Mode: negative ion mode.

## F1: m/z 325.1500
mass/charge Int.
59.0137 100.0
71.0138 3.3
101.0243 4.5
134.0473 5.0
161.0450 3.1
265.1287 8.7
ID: Ion C13H25O9-, likely [M+CH3COO]- of C11H22O7; structure open. Energy setting: 27.5.
Peak assignments: 59.0137: C2H3O2-; 101.0243: C4H5O3-

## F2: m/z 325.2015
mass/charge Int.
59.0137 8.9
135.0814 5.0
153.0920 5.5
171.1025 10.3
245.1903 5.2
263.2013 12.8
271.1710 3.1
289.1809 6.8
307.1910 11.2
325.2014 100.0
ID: Ion formula probably C18H29O5-. Energy setting: 27.5.
Peak assignments: 59.0137: C2H3O2-; 135.0814: C9H11O- (loss of C9H18O4); 153.0920: C9H13O2- (loss of C9H16O3); 171.1025: C9H15O3- (loss of C9H14O2); 271.1710: C18H23O2- (loss of 3 H2O); 289.1809: C18H25O3- (loss of 2 H2O); 325.2014: precursor

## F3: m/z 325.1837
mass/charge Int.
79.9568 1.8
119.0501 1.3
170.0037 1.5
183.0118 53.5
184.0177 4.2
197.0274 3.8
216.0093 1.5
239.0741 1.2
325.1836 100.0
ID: [M-H]- of C18H30O3S; a weak lead is 4-dodecan-6-ylbenzenesulfonic acid, CCCCCCC(CCCCC)c1ccc(S(=O)(=O)O)cc1 or something close to it. Likely class: Benzene and substituted derivatives. Energy setting: 27.5.
Peak assignments: 183.0118: C8H7O3S- (loss of C10H22); 197.0274: C9H9O3S- (loss of C9H20); 325.1836: precursor
Possible structures for C18H30O3S [M-H]- (probability): 0.30 4-dodecan-3-ylbenzenesulfonic acid, CCCCCCCCCC(CC)c1ccc(S(=O)(=O)O)cc1; 0.09 4-dodecan-2-ylbenzenesulfonic acid, CCCCCCCCCCC(C)c1ccc(S(=O)(=O)O)cc1; 0.03 4-dodecan-6-ylbenzenesulfonic acid, CCCCCCC(CCCCC)c1ccc(S(=O)(=O)O)cc1; 0.03 4-(4,6,8-trimethylnonan-3-yl)benzenesulfonic acid, CCC(c1ccc(S(=O)(=O)O)cc1)C(C)CC(C)CC(C)C; 0.55 not listed

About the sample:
Organism listed for the study: Osmanthus fragrans
Acquired on: Q Exactive
Study: Reference metabolome of Osmanthus fragrans, several tissues, redundant spectra removed
